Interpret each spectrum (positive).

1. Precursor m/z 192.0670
strong [over 15%]: 146.0601 [C9H8NO+ (loss of CH2O2)] 174.0548 [C10H8NO2+ (loss of H2O)]
weak [up to 15%]: 128.0498 [C9H6N+ (loss of CH2O2 + H2O)] 147.0652 175.0566 192.0657 [precursor]
[M+H]+ of C10H9NO3, probably (2-oxo-2,3-dihydro-1H-indol-3-yl)acetic acid, O=C(O)CC1C(O)=Nc2ccccc21. Class: Indoles and derivatives. Elutes at 129 s.
Ranked candidates for C10H9NO3 [M+H]+: (2-oxo-2,3-dihydro-1H-indol-3-yl)acetic acid, O=C(O)CC1C(O)=Nc2ccccc21, p=0.78; 4-hydroxy-1,2-dihydroquinoline-2-carboxylic acid, O=C(O)C1C=C(O)c2ccccc2N1, p=0.03; not listed, p=0.19

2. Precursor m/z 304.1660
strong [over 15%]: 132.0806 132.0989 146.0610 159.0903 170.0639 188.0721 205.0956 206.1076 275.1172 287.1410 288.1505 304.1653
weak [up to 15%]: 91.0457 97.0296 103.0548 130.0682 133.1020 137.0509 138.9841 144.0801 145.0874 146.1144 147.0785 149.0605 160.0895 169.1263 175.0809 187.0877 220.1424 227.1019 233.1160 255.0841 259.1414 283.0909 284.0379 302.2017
Composition C16H22N3O3+; not identified further. Elutes at 129 s.

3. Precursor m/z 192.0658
strong [over 15%]: 146.0604 [C9H8NO+ (loss of CH2O2)] 174.0547 [C10H8NO2+ (loss of H2O)] 192.0649 [precursor]
weak [up to 15%]: 128.0484 132.0445 147.0649 175.0574
[M+H]+ of C10H9NO3, probably (2-oxo-2,3-dihydro-1H-indol-3-yl)acetic acid, O=C(O)CC1C(O)=Nc2ccccc21. Class: Indoles and derivatives. Elutes at 131 s.
Ranked candidates for C10H9NO3 [M+H]+: (2-oxo-2,3-dihydro-1H-indol-3-yl)acetic acid, O=C(O)CC1C(O)=Nc2ccccc21, p=0.78; 4-hydroxy-1,2-dihydroquinoline-2-carboxylic acid, O=C(O)C1C=C(O)c2ccccc2N1, p=0.03; not listed, p=0.19

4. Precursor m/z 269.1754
strong [over 15%]: 233.1548 [C15H21O2+ (loss of 2 H2O)] 251.1640 [C15H23O3+ (loss of H2O)] 269.1755 [precursor]
weak [up to 15%]: 81.0698 [C6H9+ (loss of C9H16O4)] 93.0687 95.0846 [C7H11+ (loss of C8H14O4)] 109.1010 [C8H13+ (loss of C7H12O4)] 119.0853 [C9H11+ (loss of C6H14O4)] 123.0823 123.1181 133.1022 135.0805 [C9H11O+ (loss of C6H14O3)] 145.1015 [C11H13+ (loss of C4H12O4)] 149.0968 [C10H13O+ (loss of C5H12O3)] 149.1307 151.1122 [C10H15O+ (loss of C5H10O3)] 159.1188 163.1512 171.1182 173.1349 175.1161 179.1072 [C11H15O2+ (loss of C4H10O2)] 187.1491 [C14H19+ (loss of CH6O4)] 189.1278 [C13H17O+ (loss of C2H8O3)] 190.1304 191.1429 [C13H19O+ (loss of C2H6O3)] 193.1214 [C12H17O2+ (loss of C3H8O2)] 203.1440 [C14H19O+ (loss of CH6O3)] 205.1575 207.1401 209.1535 [C13H21O2+ (loss of C2H4O2)] 215.1448 221.1505 223.1722 234.1581 252.1637
C15H25O4+; most likely C15H24O4 as [M+H]+. No structure assigned. Elutes at 131 s.
Ranked candidates for C15H24O4 [M+H]+: Deoxydihydro-artemisinin, CC1CCC2C(C)C(O)OC3OC4(C)CCC1C32O4, p=0.10; CC1CCC2C(C)COC3OC4(C)CCC1C32OO4, p=0.03; not listed, p=0.87

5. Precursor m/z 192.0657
strong [over 15%]: 128.0488 [C9H6N+ (loss of CH2O2 + H2O)] 146.0604 [C9H8NO+ (loss of CH2O2)] 174.0544 [C10H8NO2+ (loss of H2O)]
weak [up to 15%]: 80.0640 107.0517 129.0543 132.0435 [C8H6NO+ from *C1C(O)=Nc2ccccc21] 133.1035 147.0440 147.0639 148.1159 155.0219 175.0611 181.0868 192.0644 [precursor]
[M+H]+ of C10H9NO3, probably (2-oxo-2,3-dihydro-1H-indol-3-yl)acetic acid, O=C(O)CC1C(O)=Nc2ccccc21. Elutes at 132 s.
Ranked candidates for C10H9NO3 [M+H]+: (2-oxo-2,3-dihydro-1H-indol-3-yl)acetic acid, O=C(O)CC1C(O)=Nc2ccccc21, p=0.77; 4-hydroxy-1,2-dihydroquinoline-2-carboxylic acid, O=C(O)C1C=C(O)c2ccccc2N1, p=0.03; not listed, p=0.20

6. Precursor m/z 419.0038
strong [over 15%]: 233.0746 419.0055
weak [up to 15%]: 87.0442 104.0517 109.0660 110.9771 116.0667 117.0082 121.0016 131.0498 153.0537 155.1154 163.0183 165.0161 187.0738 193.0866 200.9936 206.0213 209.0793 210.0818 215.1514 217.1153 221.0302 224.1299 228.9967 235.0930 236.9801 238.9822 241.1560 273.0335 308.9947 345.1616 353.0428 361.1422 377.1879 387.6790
Composition C12H19Cl3NaO8+; not identified further. A better scan would help confirm this. Elutes at 132 s.

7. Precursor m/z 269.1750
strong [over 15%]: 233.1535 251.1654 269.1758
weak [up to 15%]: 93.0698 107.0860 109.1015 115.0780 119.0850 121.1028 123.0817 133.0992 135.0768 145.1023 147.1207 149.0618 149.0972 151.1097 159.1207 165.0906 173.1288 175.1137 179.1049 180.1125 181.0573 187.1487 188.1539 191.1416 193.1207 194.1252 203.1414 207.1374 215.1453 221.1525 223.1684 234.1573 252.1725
Composition C15H25O4+; not identified further. A better scan would help confirm this. Elutes at 133 s.

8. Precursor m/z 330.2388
strong [over 15%]: 86.0966 [C5H12N+] 149.0605 [C9H9O2+ (loss of C7H23N3O2)] 185.1658 [C10H21N2O+ (loss of C6H11NO3)] 213.1600 [C11H21N2O2+ (loss of C5H11NO2)]
weak [up to 15%]: 77.0379 112.9902 128.1134 137.0506 139.0746 142.0873 [C7H12NO2+ (loss of C9H20N2O2)] 145.0221 148.0668 150.0643 162.0550 [C9H8NO2+ (loss of C7H24N2O2)] 184.0436 185.1331 186.1695 188.0523 194.1182 195.1427 202.0420 209.1523 213.0960 214.1608 217.1436 [C11H21O4+ (loss of C5H11N3)] 219.1061 231.1733 234.0675 308.6699 313.1269 321.1142 324.1729 328.0900 328.1536 328.1827 330.2377 [precursor]
C16H32N3O4+; most likely C16H31N3O4 as [M+H]+. No structure assigned. Elutes at 136 s.
Ranked candidates for C16H31N3O4 [M+H]+: Leu-Val-Val, CC(C)CC(N)C(=O)NC(C(=O)NC(C(=O)O)C(C)C)C(C)C, p=0.22; Ile-Val-Val, CCC(C)C(N)C(=O)NC(C(=O)NC(C(=O)O)C(C)C)C(C)C, p=0.06; Val-Ile-Val, CCC(C)C(NC(=O)C(N)C(C)C)C(=O)NC(C(=O)O)C(C)C, p=0.05; Val-Leu-Val, CC(C)CC(NC(=O)C(N)C(C)C)C(=O)NC(C(=O)O)C(C)C, p=0.04; not listed, p=0.63

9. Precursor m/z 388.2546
strong [over 15%]: 89.0598 [C4H9O2+ from *CCOCCO] 133.0865 [C6H13O3+ from *CCOCCOCCO] 371.2280 [C16H35O9+ (loss of NH3)] 372.2306
weak [up to 15%]: 86.0969 87.0440 120.0848 134.0902 153.0498 162.0820 177.1110 178.1158 187.0272 199.1437 207.1416 215.0135 221.1361 233.1591 265.1727 283.1815 284.2021 302.1125 353.2188 365.0057 371.1540 373.2317 380.1389 386.1988 388.2503 [precursor]
[M+NH4]+ of C16H34O9, probably Octaethylene glycol, OCCOCCOCCOCCOCCOCCOCCOCCO. A better scan would help confirm this. Elutes at 137 s.
Ranked candidates for C16H34O9 [M+NH4]+: Octaethylene glycol, OCCOCCOCCOCCOCCOCCOCCOCCO, p=0.78; not listed, p=0.22

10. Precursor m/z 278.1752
strong [over 15%]: 120.0812 [C8H10N+ (loss of C8H14O3)] 278.1747 [precursor]
weak [up to 15%]: 107.0498 [C7H7O+ (loss of C9H17NO2)] 114.1031 123.0842 124.0854 131.0044 131.1277 132.1001 147.0427 157.0309 157.0863 157.1085 177.0558 183.1032 188.0702 199.1133 204.0428 207.0779 210.0636 225.0955 226.0958 233.1671 235.0798 239.0757 249.1489 [C15H21O3+ (loss of CH3N)] 253.0846 261.1339 262.0998 263.1104 267.0980 268.1027 269.1661 270.1555
C16H24NO3+; most likely C16H23NO3 as [M+H]+. No structure assigned. Elutes at 137 s.

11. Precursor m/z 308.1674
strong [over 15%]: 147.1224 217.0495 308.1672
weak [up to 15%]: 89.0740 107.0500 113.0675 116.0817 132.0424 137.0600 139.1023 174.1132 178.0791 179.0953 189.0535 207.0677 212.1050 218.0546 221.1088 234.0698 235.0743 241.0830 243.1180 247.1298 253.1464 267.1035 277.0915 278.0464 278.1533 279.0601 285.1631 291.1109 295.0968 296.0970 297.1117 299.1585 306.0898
By mass alone: 116.0817 C4H10N3O+, 107.0500 C7H7O+. Elutes at 137 s.

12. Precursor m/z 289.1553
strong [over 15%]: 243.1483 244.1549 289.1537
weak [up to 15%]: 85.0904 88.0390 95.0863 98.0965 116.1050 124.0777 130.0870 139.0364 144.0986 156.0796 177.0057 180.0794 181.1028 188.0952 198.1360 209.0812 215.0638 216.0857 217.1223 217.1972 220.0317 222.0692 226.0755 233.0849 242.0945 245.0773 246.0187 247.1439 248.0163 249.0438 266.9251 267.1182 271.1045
C16H21N2O3+; most likely C16H20N2O3 as [M+H]+. No structure assigned. Elutes at 140 s.

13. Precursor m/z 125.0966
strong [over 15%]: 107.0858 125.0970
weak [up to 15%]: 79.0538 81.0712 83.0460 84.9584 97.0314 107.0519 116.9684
Composition C8H13O+; not identified further. A better scan would help confirm this. Elutes at 141 s.

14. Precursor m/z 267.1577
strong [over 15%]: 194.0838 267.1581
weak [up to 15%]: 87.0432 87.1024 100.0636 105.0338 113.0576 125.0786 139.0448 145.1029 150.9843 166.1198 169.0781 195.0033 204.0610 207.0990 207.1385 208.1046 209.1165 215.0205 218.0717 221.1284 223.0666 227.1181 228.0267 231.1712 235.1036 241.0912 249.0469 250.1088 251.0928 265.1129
Ion formula probably C15H23O4+. A better scan would help confirm this. Elutes at 142 s.

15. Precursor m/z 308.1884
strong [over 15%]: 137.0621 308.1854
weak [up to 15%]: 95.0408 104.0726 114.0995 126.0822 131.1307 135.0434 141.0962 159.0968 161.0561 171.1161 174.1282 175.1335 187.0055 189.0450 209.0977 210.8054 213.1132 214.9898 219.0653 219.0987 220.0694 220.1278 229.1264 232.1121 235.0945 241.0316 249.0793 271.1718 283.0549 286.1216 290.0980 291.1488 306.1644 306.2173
By mass alone: 174.1282 C12H16N+, 171.1161 C13H15+. Elutes at 143 s.

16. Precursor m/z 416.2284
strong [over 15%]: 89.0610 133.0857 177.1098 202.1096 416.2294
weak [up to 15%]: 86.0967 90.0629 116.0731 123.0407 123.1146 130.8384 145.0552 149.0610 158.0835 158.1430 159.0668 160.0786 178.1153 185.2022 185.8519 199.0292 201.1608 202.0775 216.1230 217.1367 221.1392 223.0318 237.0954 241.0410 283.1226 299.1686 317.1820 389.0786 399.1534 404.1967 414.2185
Composition C20H34NO8+; not identified further. A better scan would help confirm this. Elutes at 145 s.

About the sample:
Organism: Homo sapiens
MS platform: maXis
Material: feces
Project: Danone fermentation study
Accession: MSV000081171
